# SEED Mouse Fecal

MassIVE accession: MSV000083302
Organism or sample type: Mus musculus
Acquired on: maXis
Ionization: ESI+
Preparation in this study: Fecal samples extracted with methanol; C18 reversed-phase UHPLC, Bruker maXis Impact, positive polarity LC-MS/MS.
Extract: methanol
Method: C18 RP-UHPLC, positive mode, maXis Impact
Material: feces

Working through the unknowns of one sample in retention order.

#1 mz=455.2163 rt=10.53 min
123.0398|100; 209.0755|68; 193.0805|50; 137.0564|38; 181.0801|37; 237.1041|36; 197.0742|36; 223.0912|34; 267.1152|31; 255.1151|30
Ion formula probably C21H36NaO9+. This scan alone may not settle the call. Some main peaks are unassigned, so the spectrum may be mixed.

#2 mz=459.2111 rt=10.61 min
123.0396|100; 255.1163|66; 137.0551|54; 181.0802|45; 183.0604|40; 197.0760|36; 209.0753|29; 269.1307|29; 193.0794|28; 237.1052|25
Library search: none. Formula: undetermined.

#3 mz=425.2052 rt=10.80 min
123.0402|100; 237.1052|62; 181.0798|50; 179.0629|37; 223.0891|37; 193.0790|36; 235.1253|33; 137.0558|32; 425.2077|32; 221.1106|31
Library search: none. Formula: undetermined.

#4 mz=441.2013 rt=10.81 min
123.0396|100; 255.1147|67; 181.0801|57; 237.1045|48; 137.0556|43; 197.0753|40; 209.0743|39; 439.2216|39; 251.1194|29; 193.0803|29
Ion formula probably C20H34NaO9+. This scan alone may not settle the call. Some main peaks are unassigned, so the spectrum may be mixed.

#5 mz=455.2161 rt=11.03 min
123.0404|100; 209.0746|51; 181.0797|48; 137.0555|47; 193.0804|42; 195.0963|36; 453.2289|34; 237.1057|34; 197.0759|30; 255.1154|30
Ion formula probably C21H36NaO9+. This scan alone may not settle the call. Some main peaks are unassigned, so the spectrum may be mixed.

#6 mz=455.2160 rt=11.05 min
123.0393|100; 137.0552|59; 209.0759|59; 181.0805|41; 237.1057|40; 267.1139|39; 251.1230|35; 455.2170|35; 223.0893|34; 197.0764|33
Ion formula probably C21H36NaO9+. This scan alone may not settle the call. Some main peaks are unassigned, so the spectrum may be mixed.

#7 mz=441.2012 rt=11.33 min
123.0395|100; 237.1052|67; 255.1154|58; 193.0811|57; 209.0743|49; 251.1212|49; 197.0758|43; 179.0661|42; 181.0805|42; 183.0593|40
Ion formula probably C20H34NaO9+. This scan alone may not settle the call. Some main peaks are unassigned, so the spectrum may be mixed.

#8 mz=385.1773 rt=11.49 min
255.1166|100 = C11H20NaO5+ loss of C6H10O3; 183.0607|84 = C7H12NaO4+; 123.0400|81 = C5H8NaO2+; 121.0615|44 = C6H10NaO+; 197.0746|40; 237.1060|36; 181.0801|30; 137.0559|27 = C6H10NaO2+; 193.0828|21 = C9H14NaO3+ loss of C8H16O5; 179.0665|20 = C8H12NaO3+
Ion formula probably C17H30NaO8+. Confidence 0.60.

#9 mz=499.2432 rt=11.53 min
123.0401|100 = C5H8NaO2+; 237.1083|52 = C11H18NaO4+; 181.0809|49 = C8H14NaO3+; 295.1479|46 = C14H24NaO5+; 137.0551|45 = C6H10NaO2+; 255.1163|43; 195.0968|39 = C9H16NaO3+; 209.0753|32 = C9H14NaO4+; 197.0753|30; 223.0896|28
Ion formula probably C23H40NaO10+. This scan alone may not settle the call. Confidence 0.64.

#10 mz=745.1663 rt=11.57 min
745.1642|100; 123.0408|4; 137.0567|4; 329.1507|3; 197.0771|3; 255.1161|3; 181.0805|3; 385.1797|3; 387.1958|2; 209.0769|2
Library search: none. Ranked ion formulas (unconfirmed): C33H33N2O18+ (score 0.11, explains 92%).

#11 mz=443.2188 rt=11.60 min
123.0401|100 = C5H8NaO2+; 255.1166|56 = C11H20NaO5+ loss of C9H16O4; 181.0811|47 = C8H14NaO3+; 237.1062|42 = C11H18NaO4+; 197.0751|40; 295.1466|27; 193.0814|27 = C9H14NaO3+; 237.1433|26 = C12H22NaO3+; 183.0612|26 = C7H12NaO4+; 209.0759|25 = C9H14NaO4+
Ion formula probably C20H36NaO9+. This scan alone may not settle the call. Confidence 0.63.

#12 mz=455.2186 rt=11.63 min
123.0409|100 = C5H8NaO2+; 209.0756|60 = C9H14NaO4+; 181.0814|45 = C8H14NaO3+; 197.0769|44 = C8H14NaO4+; 137.0561|39 = C6H10NaO2+; 193.0806|36 = C9H14NaO3+; 237.1074|36 = C11H18NaO4+; 223.0896|35; 267.1188|30; 221.1122|30 = C11H18NaO3+
Likely formula C21H36O9 ([M+Na]+, ion C21H36NaO9+). This scan alone may not settle the call. Confidence 0.74.

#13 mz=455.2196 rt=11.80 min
123.0409|100 = C5H8NaO2+; 209.0778|76; 193.0817|52 = C9H14NaO3+; 181.0820|51 = C8H14NaO3+; 195.0967|43 = C9H16NaO3+; 267.1191|36; 197.0780|34; 137.0566|34 = C6H10NaO2+; 237.1060|33; 255.1181|32 = C11H20NaO5+
Likely formula C21H36O9 ([M+Na]+, ion C21H36NaO9+). This scan alone may not settle the call. Confidence 0.76.

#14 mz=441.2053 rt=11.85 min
123.0410|100 = C5H8NaO2+; 181.0828|68 = C8H14NaO3+; 209.0779|53; 237.1057|53; 251.1227|50 = C12H20NaO4+ loss of C8H14O5; 193.0834|43; 183.0631|43; 223.0941|43; 255.1196|42; 439.2229|41
Ion formula probably C20H34NaO9+. This scan alone may not settle the call. Confidence 0.56.

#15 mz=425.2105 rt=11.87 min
123.0413|100 = C5H8NaO2+; 181.0814|56 = C8H14NaO3+; 223.0914|46 = C10H16NaO4+; 183.0613|45 = C7H12NaO4+; 237.1086|44; 209.0767|42 = C9H14NaO4+; 425.2062|41; 193.0808|41 = C9H14NaO3+; 165.0522|39; 221.1142|35
Ion formula probably C20H34NaO8+. This scan alone may not settle the call. Confidence 0.65.
